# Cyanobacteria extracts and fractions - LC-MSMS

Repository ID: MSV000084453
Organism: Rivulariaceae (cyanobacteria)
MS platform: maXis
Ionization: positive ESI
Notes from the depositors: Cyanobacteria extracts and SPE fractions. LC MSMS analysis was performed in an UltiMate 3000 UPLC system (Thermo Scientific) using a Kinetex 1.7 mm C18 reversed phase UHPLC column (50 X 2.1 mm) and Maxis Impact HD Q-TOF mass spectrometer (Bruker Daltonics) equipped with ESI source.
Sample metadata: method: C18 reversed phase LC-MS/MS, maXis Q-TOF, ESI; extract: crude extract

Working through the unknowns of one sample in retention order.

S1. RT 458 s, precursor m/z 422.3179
109.070, 1 | 173.074, 1 | 201.143, 1 | 380.270, 19 [C24H34N3O+ loss of C3H6] | 381.273, 6 | 419.327, 1 | 419.356, 1 | 419.431, 1 |
420.344, 3 | 422.318, 100 [C27H40N3O+ (precursor)]
What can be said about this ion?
Best ion formula, uncertain: C27H40N3O+. A better scan would help confirm this.

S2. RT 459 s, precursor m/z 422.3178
380.269, 17 [C24H34N3O+ loss of C3H6] | 381.272, 3 | 382.275, 1 | 419.324, 1 | 420.337, 1 | 422.318, 100 [C27H40N3O+ (precursor)]
Annotation?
Best ion formula, uncertain: C27H40N3O+.

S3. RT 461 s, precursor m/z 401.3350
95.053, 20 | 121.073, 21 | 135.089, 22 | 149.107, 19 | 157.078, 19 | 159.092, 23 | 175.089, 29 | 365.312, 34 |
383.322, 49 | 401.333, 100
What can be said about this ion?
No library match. Formula: undetermined. Neutral losses: H2O to 383.322, 2 H2O to 365.312.

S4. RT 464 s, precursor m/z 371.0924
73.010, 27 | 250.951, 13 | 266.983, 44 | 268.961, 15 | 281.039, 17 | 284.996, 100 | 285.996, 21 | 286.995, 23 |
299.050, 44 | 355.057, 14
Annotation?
Reads as iron adduct ion (FeC14H23N2O6+). A better scan would help confirm this.

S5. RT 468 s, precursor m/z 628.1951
223.046, 46 [C7H11O8+] | 225.026, 20 [C6H9O9+] | 281.038, 16 | 284.996, 34 | 299.049, 40 | 355.061, 100 | 356.061, 34 | 357.059, 19 [C18H13O8+] |
359.019, 21 | 371.093, 20
Which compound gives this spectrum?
Best ion formula, uncertain: C27H34NO16+. Another ion of the same compound would help confirm this.

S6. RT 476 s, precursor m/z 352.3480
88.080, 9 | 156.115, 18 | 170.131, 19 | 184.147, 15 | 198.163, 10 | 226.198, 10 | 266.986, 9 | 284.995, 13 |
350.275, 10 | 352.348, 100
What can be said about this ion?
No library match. Formula: undetermined.

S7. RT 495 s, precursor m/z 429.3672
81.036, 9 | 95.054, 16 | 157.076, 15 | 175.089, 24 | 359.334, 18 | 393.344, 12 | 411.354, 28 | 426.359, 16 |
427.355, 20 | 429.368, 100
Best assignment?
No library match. Formula: undetermined. Neutral losses: H2O to 411.354, 2 H2O to 393.344.

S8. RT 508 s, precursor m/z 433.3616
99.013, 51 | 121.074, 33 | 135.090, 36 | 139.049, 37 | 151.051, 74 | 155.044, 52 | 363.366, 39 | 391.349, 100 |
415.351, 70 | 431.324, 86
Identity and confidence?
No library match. Formula: undetermined. Neutral losses: C2H2O to 391.349.

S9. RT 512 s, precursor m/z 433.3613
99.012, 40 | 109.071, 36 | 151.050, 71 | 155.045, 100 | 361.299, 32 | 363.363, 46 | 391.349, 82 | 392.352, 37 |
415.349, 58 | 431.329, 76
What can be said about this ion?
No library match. Formula: undetermined. Neutral losses: H2O to 415.349, C2H2O to 391.349.

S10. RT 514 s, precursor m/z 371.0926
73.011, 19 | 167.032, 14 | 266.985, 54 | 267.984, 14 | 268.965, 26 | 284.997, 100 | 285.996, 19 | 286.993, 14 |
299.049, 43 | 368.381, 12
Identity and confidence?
Reads as iron adduct ion (FeC14H23N2O6+). A better scan would help confirm this.

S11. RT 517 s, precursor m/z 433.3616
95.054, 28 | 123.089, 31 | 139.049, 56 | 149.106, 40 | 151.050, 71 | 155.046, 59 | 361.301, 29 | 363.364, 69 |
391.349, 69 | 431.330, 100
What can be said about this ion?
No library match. Formula: undetermined. Neutral losses: C2H2O to 391.349.

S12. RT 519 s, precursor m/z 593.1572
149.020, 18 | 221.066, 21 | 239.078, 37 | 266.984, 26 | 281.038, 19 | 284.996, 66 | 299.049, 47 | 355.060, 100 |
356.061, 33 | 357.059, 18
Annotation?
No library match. Ranked ion formulas (unconfirmed): C31H26N2NaO9+ 0.11.

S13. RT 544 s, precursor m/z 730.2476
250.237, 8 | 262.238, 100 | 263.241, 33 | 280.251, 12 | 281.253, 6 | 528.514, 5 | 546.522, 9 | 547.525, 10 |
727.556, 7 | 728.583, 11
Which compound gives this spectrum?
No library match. Formula: undetermined.

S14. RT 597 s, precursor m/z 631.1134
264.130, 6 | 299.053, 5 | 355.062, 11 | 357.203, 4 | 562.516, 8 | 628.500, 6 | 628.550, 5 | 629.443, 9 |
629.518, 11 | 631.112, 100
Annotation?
Likely inorganic or metal-containing ion. A better scan would help confirm this.

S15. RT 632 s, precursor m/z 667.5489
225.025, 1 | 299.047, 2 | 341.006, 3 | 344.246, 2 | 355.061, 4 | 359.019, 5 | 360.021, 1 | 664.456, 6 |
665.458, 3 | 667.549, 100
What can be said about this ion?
Likely inorganic or metal-containing ion. A better scan would help confirm this.

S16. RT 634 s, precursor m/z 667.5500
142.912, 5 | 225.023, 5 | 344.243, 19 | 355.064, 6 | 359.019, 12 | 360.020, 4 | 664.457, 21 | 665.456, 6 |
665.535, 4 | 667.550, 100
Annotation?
Likely inorganic or metal-containing ion. A better scan would help confirm this.

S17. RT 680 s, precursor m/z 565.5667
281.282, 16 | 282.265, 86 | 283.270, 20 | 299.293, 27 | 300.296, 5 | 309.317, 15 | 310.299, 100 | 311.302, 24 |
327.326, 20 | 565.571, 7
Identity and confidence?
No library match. Ranked ion formulas (unconfirmed): C36H73N2O2+ 0.10.

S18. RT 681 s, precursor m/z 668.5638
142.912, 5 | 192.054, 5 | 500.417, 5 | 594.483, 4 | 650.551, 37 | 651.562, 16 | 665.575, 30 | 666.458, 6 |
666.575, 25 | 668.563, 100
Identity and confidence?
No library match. Formula: undetermined. Neutral losses: H2O to 650.551.

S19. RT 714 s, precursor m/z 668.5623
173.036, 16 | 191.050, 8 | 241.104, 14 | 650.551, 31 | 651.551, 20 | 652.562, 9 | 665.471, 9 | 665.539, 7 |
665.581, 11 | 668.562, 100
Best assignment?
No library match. Ranked ion formulas (unconfirmed): C36H79NO7P+ 0.17.

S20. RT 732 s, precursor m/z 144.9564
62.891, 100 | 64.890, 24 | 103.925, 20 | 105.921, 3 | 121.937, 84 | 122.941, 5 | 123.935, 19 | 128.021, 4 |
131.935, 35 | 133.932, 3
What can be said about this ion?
Likely inorganic or metal-containing ion.

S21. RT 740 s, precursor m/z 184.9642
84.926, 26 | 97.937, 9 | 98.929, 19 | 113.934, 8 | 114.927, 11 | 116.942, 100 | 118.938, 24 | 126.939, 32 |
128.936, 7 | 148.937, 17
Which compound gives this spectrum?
Likely inorganic or metal-containing ion.

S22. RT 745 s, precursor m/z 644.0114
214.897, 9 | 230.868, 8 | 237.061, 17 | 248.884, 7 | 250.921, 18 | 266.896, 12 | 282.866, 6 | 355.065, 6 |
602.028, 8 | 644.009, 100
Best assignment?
Likely inorganic or metal-containing ion. A better scan would help confirm this.

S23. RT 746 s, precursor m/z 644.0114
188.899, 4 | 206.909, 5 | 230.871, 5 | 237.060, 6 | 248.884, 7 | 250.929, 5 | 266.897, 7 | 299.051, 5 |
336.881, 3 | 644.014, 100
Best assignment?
Likely inorganic or metal-containing ion. A better scan would help confirm this.

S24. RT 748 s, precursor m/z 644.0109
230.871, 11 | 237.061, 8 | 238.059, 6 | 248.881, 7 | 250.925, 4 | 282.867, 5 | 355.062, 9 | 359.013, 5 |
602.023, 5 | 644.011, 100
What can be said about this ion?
Likely inorganic or metal-containing ion. A better scan would help confirm this.

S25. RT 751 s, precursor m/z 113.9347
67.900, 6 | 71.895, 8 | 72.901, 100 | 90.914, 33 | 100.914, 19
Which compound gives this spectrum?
Likely inorganic or metal-containing ion.
